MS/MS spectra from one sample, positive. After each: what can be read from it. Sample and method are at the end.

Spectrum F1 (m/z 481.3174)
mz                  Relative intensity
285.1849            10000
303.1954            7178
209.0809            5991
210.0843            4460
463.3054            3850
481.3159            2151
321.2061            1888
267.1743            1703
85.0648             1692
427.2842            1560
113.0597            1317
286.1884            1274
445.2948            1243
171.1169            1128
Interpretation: Ion C27H45O7+, likely [M+H]+ of C27H44O7; structure open. (p = 0.87). RT = 4.9 min.
Peaks:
481.3159 C27H45O7+ precursor
463.3054 C27H43O6+ loss of H2O
445.2948 C27H41O5+ loss of 2 H2O
427.2842 C27H39O4+ loss of 3 H2O
321.2061 C19H29O4+
303.1954 C19H27O3+
209.0809 C11H13O4+
171.1169 C13H15+
113.0597 C6H9O2+
85.0648 C5H9O+

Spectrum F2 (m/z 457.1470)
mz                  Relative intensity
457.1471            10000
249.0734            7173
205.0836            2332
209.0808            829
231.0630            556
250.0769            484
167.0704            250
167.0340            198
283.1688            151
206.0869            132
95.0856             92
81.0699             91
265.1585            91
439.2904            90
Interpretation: [M+Na]+ of C22H26O9; best candidate, uncertain: Inflatin D, COc1cc(=O)oc2c1C(OC1OC(C)C(C)c3oc(=O)cc(OC)c31)OC(C)C2C. (p = 0.67). RT = 4.9 min.
Peaks:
457.1471 C22H26NaO9+ precursor
249.0734 C11H14NaO5+
231.0630 C11H12NaO4+
209.0808 C11H13O4+
205.0836 C10H14NaO3+
Possible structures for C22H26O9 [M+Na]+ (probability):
Inflatin D, COc1cc(=O)oc2c1C(OC1OC(C)C(C)c3oc(=O)cc(OC)c31)OC(C)C2C, p=0.67
none of these, p=0.33

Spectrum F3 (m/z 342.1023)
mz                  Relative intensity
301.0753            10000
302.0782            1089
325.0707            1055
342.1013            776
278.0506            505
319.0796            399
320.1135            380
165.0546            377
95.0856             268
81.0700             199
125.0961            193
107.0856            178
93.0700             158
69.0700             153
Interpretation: Formula candidates: C17H22Cl2NO2+ (score 0.49, explains 72%). RT = 5.0 min

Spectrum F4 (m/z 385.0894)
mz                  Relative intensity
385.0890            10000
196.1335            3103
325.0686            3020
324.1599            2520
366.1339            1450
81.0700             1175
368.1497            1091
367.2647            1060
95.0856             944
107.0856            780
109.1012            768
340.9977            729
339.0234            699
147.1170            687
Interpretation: Losses from the precursor: C2H4O2 to 325.0686. Low-mass fragments fit 147.1170 C11H15+, 109.1012 C8H13+, 107.0856 C8H11+, 95.0856 C7H11+, 81.0700 C6H9+. RT = 5.0 min

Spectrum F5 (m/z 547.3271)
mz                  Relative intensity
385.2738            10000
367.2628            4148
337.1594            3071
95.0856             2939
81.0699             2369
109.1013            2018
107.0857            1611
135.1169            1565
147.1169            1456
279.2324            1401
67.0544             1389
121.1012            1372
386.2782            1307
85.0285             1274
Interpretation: Ion C31H47O8+, likely [M+H]+ of C31H46O8; structure open. (p = 0.83). RT = 4.9 min.
Peaks:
385.2738 C25H37O3+
367.2628 C25H35O2+
279.2324 C18H31O2+
147.1169 C11H15+
135.1169 C10H15+
121.1012 C9H13+
109.1013 C8H13+
107.0857 C8H11+
95.0856 C7H11+
85.0285 C4H5O2+
81.0699 C6H9+
67.0544 C5H7+

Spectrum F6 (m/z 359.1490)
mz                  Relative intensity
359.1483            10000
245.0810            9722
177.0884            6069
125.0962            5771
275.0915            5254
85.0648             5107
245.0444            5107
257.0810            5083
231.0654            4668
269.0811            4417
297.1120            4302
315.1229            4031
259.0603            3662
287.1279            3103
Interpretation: Ion C20H23O6+, likely [M+H]+ of C20H22O6; structure open. (p = 0.74). RT = 5.0 min.
Peaks:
359.1483 C20H23O6+ precursor
315.1229 C18H19O5+ loss of C2H4O
297.1120 C18H17O4+ loss of C2H6O2
287.1279 C17H19O4+ loss of C3H4O2
275.0915 C15H15O5+ loss of C5H8O
269.0811 C16H13O4+ loss of C4H10O2
259.0603 C14H11O5+
257.0810 C15H13O4+
245.0810 C14H13O4+
245.0444 C13H9O5+
231.0654 C13H11O4+
125.0962 C8H13O+
85.0648 C5H9O+

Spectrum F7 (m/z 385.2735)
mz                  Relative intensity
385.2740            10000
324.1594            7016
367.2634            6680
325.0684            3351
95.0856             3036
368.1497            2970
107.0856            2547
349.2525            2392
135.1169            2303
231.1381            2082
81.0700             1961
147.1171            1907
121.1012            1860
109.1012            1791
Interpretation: [M+H-H2O]+ of C25H38O4, probably terpestacin, CC1=CCC2(C)C(=O)C(O)=C(C(C)CO)C2CC=C(C)C(O)CCC(C)=CCC1. (p = 0.76). RT = 4.9 min.
Peaks:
385.2740 C25H37O3+ precursor
367.2634 C25H35O2+ loss of H2O
349.2525 C25H33O+ loss of 2 H2O
231.1381 C15H19O2+
147.1171 C11H15+
135.1169 C10H15+
121.1012 C9H13+
109.1012 C8H13+
107.0856 C8H11+
95.0856 C7H11+
81.0700 C6H9+
Possible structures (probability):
terpestacin, CC1=CCC2(C)C(=O)C(O)=C(C(C)CO)C2CC=C(C)C(O)CCC(C)=CCC1 as [M+H-H2O]+, p=0.76
C=C(C)C1CCC2(C)CCC3(C)CC4C(C(=O)C(O)C4C)C(C=O)=CCC3C12 as [M+H]+, p=0.08
none of these, p=0.16

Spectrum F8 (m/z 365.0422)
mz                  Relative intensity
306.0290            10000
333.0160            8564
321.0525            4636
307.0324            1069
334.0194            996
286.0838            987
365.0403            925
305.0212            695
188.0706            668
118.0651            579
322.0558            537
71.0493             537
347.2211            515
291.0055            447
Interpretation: Losses from the precursor: CH4O to 333.0160, CO2 to 321.0525. Low-mass fragments fit 118.0651 C8H8N+, 71.0493 C4H7O+. Formula candidates: C17H14ClO7+ (score 0.41, explains 73%). RT = 4.9 min

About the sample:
Species: Alternaria
Mass spectrometer: Q Exactive
Preparation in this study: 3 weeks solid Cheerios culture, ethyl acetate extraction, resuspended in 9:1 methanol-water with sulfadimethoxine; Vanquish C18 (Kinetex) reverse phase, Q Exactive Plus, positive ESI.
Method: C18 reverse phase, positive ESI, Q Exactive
Extract: ethyl acetate
Material: fungal culture extract
Time: 3 weeks
Study: Chemical and Genetic Fungal Diversity
Accession: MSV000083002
